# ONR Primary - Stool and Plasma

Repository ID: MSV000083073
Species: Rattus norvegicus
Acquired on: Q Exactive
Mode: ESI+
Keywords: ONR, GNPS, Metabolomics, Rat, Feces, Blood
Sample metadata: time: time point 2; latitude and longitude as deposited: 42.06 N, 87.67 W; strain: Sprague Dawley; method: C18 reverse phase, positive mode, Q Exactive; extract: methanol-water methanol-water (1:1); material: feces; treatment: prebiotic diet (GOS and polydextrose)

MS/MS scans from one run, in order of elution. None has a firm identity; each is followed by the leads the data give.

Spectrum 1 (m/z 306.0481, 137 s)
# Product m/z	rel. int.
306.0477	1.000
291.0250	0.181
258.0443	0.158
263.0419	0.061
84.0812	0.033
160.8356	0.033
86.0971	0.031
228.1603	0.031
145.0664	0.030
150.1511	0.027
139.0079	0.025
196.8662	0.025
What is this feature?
Losses from the precursor: HNCO to 263.0419, CH4S to 258.0443. Low-mass fragments fit 86.0971 C5H12N+, 84.0812 C5H10N+. Possible markers: 86.0971 (leucine or isoleucine immonium), 84.0812 (lysine or pipecolate immonium). Tentative formulas, best first: C13H18Cl2NOS+ (score 0.16, explains 65%).

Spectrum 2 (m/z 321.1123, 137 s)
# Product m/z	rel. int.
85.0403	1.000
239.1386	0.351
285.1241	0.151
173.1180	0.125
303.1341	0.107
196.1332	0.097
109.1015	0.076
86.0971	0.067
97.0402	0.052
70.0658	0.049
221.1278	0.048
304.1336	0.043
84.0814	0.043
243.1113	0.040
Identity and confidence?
Low-mass fragments fit 173.1180 C9H17O3+, 109.1015 C8H13+, 97.0402 C4H5N2O+, 86.0971 C5H12N+, 85.0403 C3H5N2O+.

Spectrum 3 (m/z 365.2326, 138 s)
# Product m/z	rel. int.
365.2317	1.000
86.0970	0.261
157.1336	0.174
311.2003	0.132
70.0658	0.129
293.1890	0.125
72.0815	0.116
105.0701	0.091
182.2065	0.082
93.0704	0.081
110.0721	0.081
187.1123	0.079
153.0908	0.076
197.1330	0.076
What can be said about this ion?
Losses from the precursor: 3 H2O to 311.2003. Low-mass fragments fit 157.1336 C8H17N2O+, 105.0701 C8H9+, 93.0704 C7H9+, 86.0970 C5H12N+, 72.0815 C4H10N+, 70.0658 C4H8N+. Possible markers: 86.0970 (leucine or isoleucine immonium), 70.0658 (proline immonium).

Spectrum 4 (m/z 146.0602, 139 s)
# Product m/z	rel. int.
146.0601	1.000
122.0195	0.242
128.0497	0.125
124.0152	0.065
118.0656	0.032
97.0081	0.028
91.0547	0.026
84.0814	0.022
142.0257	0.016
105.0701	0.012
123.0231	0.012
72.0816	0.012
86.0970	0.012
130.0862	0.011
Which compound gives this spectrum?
Ion formula C9H8NO+; adduct and structure open.

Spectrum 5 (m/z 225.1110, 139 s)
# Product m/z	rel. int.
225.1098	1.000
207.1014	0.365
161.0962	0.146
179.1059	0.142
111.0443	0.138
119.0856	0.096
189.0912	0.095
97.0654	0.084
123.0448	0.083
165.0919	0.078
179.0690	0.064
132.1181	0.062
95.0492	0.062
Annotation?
Losses from the precursor: H2O to 207.1014, 2 H2O to 189.0912, CH2O2 to 179.1059, CH2O2 + H2O to 161.0962. Low-mass fragments fit 123.0448 C7H7O2+, 119.0856 C9H11+, 111.0443 C6H7O2+, 97.0654 C6H9O+, 95.0492 C6H7O+.

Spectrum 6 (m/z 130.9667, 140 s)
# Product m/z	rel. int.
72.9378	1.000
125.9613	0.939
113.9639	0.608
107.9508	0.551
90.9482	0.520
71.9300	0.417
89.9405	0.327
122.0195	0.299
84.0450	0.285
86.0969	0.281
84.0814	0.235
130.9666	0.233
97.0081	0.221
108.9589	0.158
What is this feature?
Probably not a sample metabolite as such: iron adduct ion, FeC2H5NO2+.

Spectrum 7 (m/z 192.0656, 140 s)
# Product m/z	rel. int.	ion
146.0601	1.000	C9H8NO+ loss of CH2O2
123.0920	0.144
174.0548	0.073	C10H8NO2+ loss of H2O
133.1013	0.054
133.0649	0.043	C9H9O+ loss of CHNO2
105.0700	0.040	C8H9+ loss of C2HNO3
What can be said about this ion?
Likely formula C10H9NO3 ([M+H]+, ion C10H10NO3+). This scan alone may not settle the call.

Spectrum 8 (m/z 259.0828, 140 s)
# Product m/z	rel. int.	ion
259.0825	1.000	C12H11N4O3+ (precursor)
232.0724	0.160	C11H10N3O3+ loss of HCN
188.0820	0.160	C10H10N3O+ loss of C2HNO2
86.0971	0.048
216.0775	0.035	C11H10N3O2+ loss of HNCO
179.0933	0.033
110.0715	0.031
91.0553	0.029	C7H7+
129.1026	0.027
209.2282	0.026
84.0812	0.026
120.0806	0.025
110.0370	0.024	C6H6O2+•
Identity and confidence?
Likely formula C12H10N4O3 ([M+H]+, ion C12H11N4O3+). This scan alone may not settle the call.
Candidates for C12H10N4O3 [M+H]+, with the chance of each: 8-methoxy-7-methyl-1H-benzo[g]pteridine-2,4-dione, COc1cc2nc3[nH]c(=O)[nH]c(=O)c3nc2cc1C 9%; 11-hydroxylumichrome, Cc1cc2nc3[nH]c(=O)[nH]c(=O)c3nc2cc1CO 6%; something else 85%

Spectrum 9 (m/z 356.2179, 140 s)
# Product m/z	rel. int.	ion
114.0665	1.000	C4H8N3O+
356.2183	0.833	C17H30N3O5+ (precursor)
268.2017	0.392	C14H26N3O2+ loss of C3H4O3
110.0715	0.368	C5H8N3+ histidine immonium
314.2067	0.217	C15H28N3O4+ loss of C2H2O
152.0820	0.182	C7H10N3O+
310.2127	0.134	C16H28N3O3+ loss of CH2O2
95.0608	0.092	C5H7N2+
84.0815	0.090	C5H10N+
156.0771	0.073	C6H10N3O2+
86.0970	0.065	C5H12N+
198.0878	0.063	C8H12N3O3+
129.1019	0.055	C6H13N2O+
70.0660	0.053	C4H8N+
What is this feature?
Likely N(alpha)-acetyl-N(tele)-(1,4-dihydroxynonan-3-yl)-histidine, CCCCCC(O)C(CCO)n1cnc(CC(NC(C)=O)C(=O)O)c1 (C17H29N3O5, [M+H]+).
Candidates for C17H29N3O5 [M+H]+, with the chance of each: N(alpha)-acetyl-N(tele)-(1,4-dihydroxynonan-3-yl)-histidine, CCCCCC(O)C(CCO)n1cnc(CC(NC(C)=O)C(=O)O)c1 75%; something else 25%

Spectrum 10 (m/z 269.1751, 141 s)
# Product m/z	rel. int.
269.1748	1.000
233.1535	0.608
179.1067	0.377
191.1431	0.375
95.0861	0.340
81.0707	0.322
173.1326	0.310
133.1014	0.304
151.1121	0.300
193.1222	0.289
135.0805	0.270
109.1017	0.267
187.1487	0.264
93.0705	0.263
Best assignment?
Losses from the precursor: 2 H2O to 233.1535. Low-mass fragments fit 151.1121 C10H15O+, 135.0805 C9H11O+, 133.1014 C10H13+, 109.1017 C8H13+, 95.0861 C7H11+, 93.0705 C7H9+.

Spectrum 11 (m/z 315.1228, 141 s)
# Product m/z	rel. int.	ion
123.0444	1.000	C7H7O2+
297.1112	0.368
137.0599	0.195	C8H9O2+
175.0754	0.126	C11H11O2+
161.0596	0.107	C10H9O2+
187.0754	0.099	C12H11O2+
86.0970	0.082
149.0596	0.081	C9H9O2+
279.1009	0.066	C18H15O3+ loss of 2 H2O
70.0659	0.065
72.0815	0.064
298.1149	0.059
269.0806	0.058	C16H13O4+ loss of C2H6O
285.1134	0.054	C17H17O4+ loss of CH2O
What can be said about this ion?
Likely formula C18H18O5 ([M+H]+, ion C18H19O5+).

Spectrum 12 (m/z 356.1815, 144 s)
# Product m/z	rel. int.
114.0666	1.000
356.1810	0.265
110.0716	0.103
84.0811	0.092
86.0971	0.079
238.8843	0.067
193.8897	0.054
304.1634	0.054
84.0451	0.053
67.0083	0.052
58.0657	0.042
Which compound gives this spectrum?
Tentative formulas, best first: C16H26N3O6+ (score 0.70, explains 78%). The first would be C16H25N3O6 as [M+H]+. If C16H26N3O6+: assigned ions: 114.0666 C4H8N3O+, 110.0716 C5H8N3+, 86.0971 C5H12N+, 84.0811 C5H10N+, 84.0451 C4H6NO+, 58.0657 C3H8N+.

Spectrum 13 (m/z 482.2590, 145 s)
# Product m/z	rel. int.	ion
482.2591	1.000	C20H37N5NaO7+ (precursor)
308.1953	0.209	C14H27N3NaO3+
354.1999	0.151
465.2320	0.090	C20H34N4NaO7+ loss of NH3
241.1162	0.080	C9H18N2NaO4+
265.8550	0.075
437.2358	0.075	C19H34N4NaO6+ loss of CH3NO
169.0573	0.067
408.7173	0.066
165.9315	0.060
69.9633	0.055
Identity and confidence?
Likely formula C20H37N5O7 ([M+Na]+, ion C20H37N5NaO7+). This scan alone may not settle the call.

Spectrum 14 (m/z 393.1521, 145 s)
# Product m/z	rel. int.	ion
216.0880	1.000	C10H10N5O+
300.1091	0.851	C14H14N5O3+ loss of C2H7NO3
240.0879	0.320
393.1519	0.256	C16H21N6O6+ (precursor)
230.1039	0.087	C11H12N5O+
204.0881	0.078	C9H10N5O+
246.0988	0.066	C11H12N5O2+
268.0826	0.062
375.1395	0.055
217.0902	0.054
272.1137	0.054
361.1263	0.054	C15H17N6O5+ loss of CH4O
301.1123	0.052
Which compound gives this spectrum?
[M+H]+ of C16H20N6O6; best candidate, uncertain: COC(=O)NC(C(=O)OC)C(O)Cc1c(C)nc2n(C)c3nc[nH]c3c(=O)n12. Likely class: Carboxylic acids and derivatives.
Candidates for C16H20N6O6 [M+H]+, with the chance of each: COC(=O)NC(C(=O)OC)C(O)Cc1c(C)nc2n(C)c3nc[nH]c3c(=O)n12 67%; COC(=O)NC(CC(O)c1c(C)nc2n(C)c3nc[nH]c3c(=O)n12)C(=O)OC (in silico) 3%; something else 30%

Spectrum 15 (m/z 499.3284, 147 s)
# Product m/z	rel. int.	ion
112.1125	1.000	C7H14N+
499.3284	0.967	C28H43N4O4+ (precursor)
206.1176	0.708	C12H16NO2+
129.1386	0.657	C7H17N2+
84.0814	0.171	C5H10N+
205.1336	0.167	C12H17N2O+
277.1912	0.141	C16H25N2O2+
70.0659	0.125	C4H8N+
110.0717	0.078	C5H8N3+
314.9574	0.077
72.0816	0.068	C4H10N+
58.0659	0.065	C3H8N+
66.0171	0.054
Best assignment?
Tentatively O=C(CCc1ccccc1O)NCCCNCCCCNCCCNC(=O)CCc1ccccc1O or a related isomer (C28H42N4O4, [M+H]+).
Candidates for C28H42N4O4 [M+H]+, with the chance of each: O=C(CCc1ccccc1O)NCCCNCCCCNCCCNC(=O)CCc1ccccc1O 17%; NCCCNCCCCN(CCCNC(=O)CCc1ccc(O)cc1)C(=O)CCc1ccc(O)cc1 (in silico) 7%; O=C(CCc1ccc(O)cc1)NCCCNCCCCNCCCNC(=O)CCc1ccc(O)cc1 4%; something else 72%

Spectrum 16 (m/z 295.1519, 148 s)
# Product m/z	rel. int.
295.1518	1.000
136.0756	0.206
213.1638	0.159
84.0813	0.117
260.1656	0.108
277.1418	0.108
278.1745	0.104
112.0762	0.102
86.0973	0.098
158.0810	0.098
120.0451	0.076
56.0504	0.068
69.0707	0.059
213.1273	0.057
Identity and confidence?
Losses from the precursor: H2O to 277.1418. Low-mass fragments fit 136.0756 C8H10NO+, 112.0762 C6H10NO+, 84.0813 C5H10N+. Possible markers: 136.0756 (tyrosine immonium), 84.0813 (lysine or pipecolate immonium).

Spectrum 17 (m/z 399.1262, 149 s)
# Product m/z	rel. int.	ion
399.1261	1.000	C17H20N4NaO6+ (precursor)
166.0864	0.585	C9H12NO2+
194.0812	0.384	C10H12NO3+
148.0754	0.361	C9H10NO+
353.1172	0.099
86.0970	0.097	C5H12N+
381.1113	0.096
279.0849	0.092
70.0660	0.058	C4H8N+
123.8918	0.055
72.0816	0.054	C4H10N+
110.0721	0.048	C5H8N3+
229.1977	0.048
343.4062	0.047
What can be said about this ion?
Likely Riboflavin, Cc1cc2nc3c(=O)[nH]c(=O)nc-3n(CC(O)C(O)C(O)CO)c2cc1C (C17H20N4O6, [M+Na]+).
Candidates for C17H20N4O6 [M+Na]+, with the chance of each: Riboflavin, Cc1cc2nc3c(=O)[nH]c(=O)nc-3n(CC(O)C(O)C(O)CO)c2cc1C 85%; something else 15%

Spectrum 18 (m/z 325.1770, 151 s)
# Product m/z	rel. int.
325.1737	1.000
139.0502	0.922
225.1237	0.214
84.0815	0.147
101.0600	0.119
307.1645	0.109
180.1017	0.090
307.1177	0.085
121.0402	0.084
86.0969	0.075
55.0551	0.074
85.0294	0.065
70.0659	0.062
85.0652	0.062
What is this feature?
Tentative formulas, best first: C16H25N2O5+ (score 0.54, explains 65%). The first would be C16H24N2O5 as [M+H]+. If C16H25N2O5+: peaks explained: 307.1645 C16H23N2O4+, 225.1237 C11H17N2O3+, 180.1017 C10H14NO2+, 139.0502 C6H7N2O2+, 121.0402 C6H5N2O+, 101.0600 C5H9O2+, 86.0969 C5H12N+, 85.0652 C5H9O+, 85.0294 C4H5O2+, 84.0815 C5H10N+, 70.0659 C4H8N+, 55.0551 C4H7+.

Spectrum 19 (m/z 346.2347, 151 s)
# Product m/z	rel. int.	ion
180.1019	1.000	C10H14NO2+
187.1439	0.836	C9H19N2O2+
86.0971	0.301	C5H12N+
311.2014	0.186
168.0659	0.157	C8H10NO3+
329.2107	0.101
70.0660	0.093	C4H8N+
133.1005	0.086	C10H13+
107.0861	0.084	C8H11+
102.0553	0.082	C4H8NO2+
108.0445	0.081	C6H6NO+
262.2245	0.077
81.0706	0.076	C6H9+
232.8275	0.071
Annotation?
Likely formula C16H31N3O5 ([M+H]+, ion C16H32N3O5+). This scan alone may not settle the call.

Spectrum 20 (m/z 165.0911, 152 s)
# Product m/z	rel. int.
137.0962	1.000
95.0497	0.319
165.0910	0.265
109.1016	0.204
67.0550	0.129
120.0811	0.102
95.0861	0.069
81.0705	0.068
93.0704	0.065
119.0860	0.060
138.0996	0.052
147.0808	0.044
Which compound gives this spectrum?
Losses from the precursor: CO to 137.0962. Tentative formulas, best first: C10H13O2+ (score 0.90, explains 76%). If C10H13O2+: fragment formulas: 147.0808 C10H11O+, 137.0962 C9H13O+, 119.0860 C9H11+, 109.1016 C8H13+, 95.0861 C7H11+, 95.0497 C6H7O+, 93.0704 C7H9+, 81.0705 C6H9+, 67.0550 C5H7+.

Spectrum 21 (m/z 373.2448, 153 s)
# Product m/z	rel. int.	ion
86.0970	1.000	C5H12N+
132.1021	0.826	C6H14NO2+
196.1444	0.749	C10H18N3O+
197.1287	0.681	C10H17N2O2+
214.1548	0.361	C10H20N3O2+
129.0657	0.238	C5H9N2O2+
355.2337	0.229	C17H31N4O4+ loss of H2O
83.0608	0.220	C4H7N2+
224.1389	0.204	C11H18N3O2+
84.0450	0.188	C4H6NO+
169.1336	0.102	C9H17N2O+
242.1498	0.093	C11H20N3O3+
129.1021	0.077	C6H13N2O+
70.0658	0.075	C4H8N+
Annotation?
Tentatively Gln-Leu-Ile, CCC(C)C(NC(=O)C(CC(C)C)NC(=O)C(N)CCC(N)=O)C(=O)O or a related isomer (C17H32N4O5, [M+H]+).
Candidates for C17H32N4O5 [M+H]+, with the chance of each: Gln-Ile-Leu, CCC(C)C(NC(=O)C(N)CCC(N)=O)C(=O)NC(CC(C)C)C(=O)O 8%; Gln-Leu-Ile, CCC(C)C(NC(=O)C(CC(C)C)NC(=O)C(N)CCC(N)=O)C(=O)O 5%; Gln-Leu-Leu, CC(C)CC(NC(=O)C(CC(C)C)NC(=O)C(N)CCC(N)=O)C(=O)O 5%; something else 82%

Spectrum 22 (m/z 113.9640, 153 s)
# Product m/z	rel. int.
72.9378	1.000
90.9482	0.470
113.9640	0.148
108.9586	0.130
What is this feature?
Probably not a sample metabolite as such: iron adduct ion, FeC2H4NO+.

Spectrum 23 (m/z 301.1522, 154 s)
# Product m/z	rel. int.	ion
149.0598	1.000	C9H9O2+
301.1527	0.707	C15H22N2NaO3+ (precursor)
173.0963	0.288	C12H13O+
191.1069	0.237	C12H15O2+
147.0807	0.140	C10H11O+
255.1010	0.113
145.0648	0.089	C10H9O+
150.0630	0.058
123.0441	0.057	C7H7O2+
137.0599	0.051	C8H9O2+
86.0970	0.047	C5H12N+
283.1328	0.043
Annotation?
Best ion formula, uncertain: C15H22N2NaO3+. This scan alone may not settle the call.
Candidates for C15H22N2O3 [M+Na]+, with the chance of each: tolycaine, CCN(CC)CC(=O)Nc1c(C)cccc1C(=O)OC 22%; something else 78%

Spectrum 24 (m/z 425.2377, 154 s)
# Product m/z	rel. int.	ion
425.2393	1.000	C18H34N4NaO6+ (precursor)
312.1532	0.712	C12H23N3NaO5+
86.0971	0.128	C5H12N+
84.0810	0.100	C5H10N+
70.0659	0.073	C4H8N+
294.1431	0.066	C12H21N3NaO4+
141.0672	0.059
116.0704	0.055	C5H10NO2+
56.9507	0.055
126.9481	0.052
Best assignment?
Likely formula C18H34N4O6 ([M+Na]+, ion C18H34N4NaO6+). This scan alone may not settle the call.

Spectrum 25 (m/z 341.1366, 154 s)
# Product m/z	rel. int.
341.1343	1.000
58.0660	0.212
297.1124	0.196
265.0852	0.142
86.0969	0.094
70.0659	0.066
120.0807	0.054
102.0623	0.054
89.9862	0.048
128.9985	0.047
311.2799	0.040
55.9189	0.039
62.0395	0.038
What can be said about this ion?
Low-mass fragments fit 120.0807 C8H10N+, 86.0969 C5H12N+. Possible markers: 120.0807 (phenylalanine immonium), 86.0969 (leucine or isoleucine immonium).

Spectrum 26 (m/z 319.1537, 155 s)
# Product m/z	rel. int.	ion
149.0598	1.000	C9H9O2+
173.0963	0.319	C12H13O+
147.0809	0.139	C10H11O+
191.1070	0.107	C12H15O2+
255.1011	0.107	C16H15O3+ loss of C2H8O2
123.0441	0.074	C7H7O2+
145.0648	0.056	C10H9O+
283.1322	0.049	C18H19O3+ loss of 2 H2O
85.0402	0.043
Which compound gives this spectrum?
Best ion formula, uncertain: C18H23O5+.

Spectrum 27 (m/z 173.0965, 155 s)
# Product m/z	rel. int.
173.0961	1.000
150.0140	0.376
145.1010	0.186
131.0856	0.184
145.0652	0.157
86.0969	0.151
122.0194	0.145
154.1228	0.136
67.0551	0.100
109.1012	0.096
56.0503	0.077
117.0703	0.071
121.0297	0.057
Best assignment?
Losses from the precursor: CO to 145.1010, C2H4 to 145.0652, C2H2O to 131.0856. Low-mass fragments fit 145.1010 C11H13+, 131.0856 C10H11+, 117.0703 C9H9+, 109.1012 C8H13+.

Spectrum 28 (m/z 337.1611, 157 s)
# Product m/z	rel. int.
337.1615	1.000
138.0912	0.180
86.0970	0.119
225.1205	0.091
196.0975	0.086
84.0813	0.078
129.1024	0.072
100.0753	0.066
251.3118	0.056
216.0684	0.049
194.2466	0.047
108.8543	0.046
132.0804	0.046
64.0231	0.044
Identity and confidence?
Low-mass fragments fit 138.0912 C8H12NO+, 132.0804 C9H10N+, 129.1024 C6H13N2O+, 86.0970 C5H12N+, 84.0813 C5H10N+. Possible markers: 86.0970 (leucine or isoleucine immonium), 84.0813 (lysine or pipecolate immonium). Tentative formulas, best first: C13H25N2O8+ (score 0.45, explains 68%).

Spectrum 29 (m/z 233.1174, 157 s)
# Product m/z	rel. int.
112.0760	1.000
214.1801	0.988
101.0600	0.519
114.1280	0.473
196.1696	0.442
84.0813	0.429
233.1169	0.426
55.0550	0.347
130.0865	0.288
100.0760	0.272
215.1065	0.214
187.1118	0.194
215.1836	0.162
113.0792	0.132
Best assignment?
Losses from the precursor: H2O to 215.1065, CH2O2 to 187.1118. Low-mass fragments fit 114.1280 C7H16N+, 112.0760 C6H10NO+, 101.0600 C5H9O2+, 100.0760 C5H10NO+, 84.0813 C5H10N+. Possible markers: 84.0813 (lysine or pipecolate immonium).
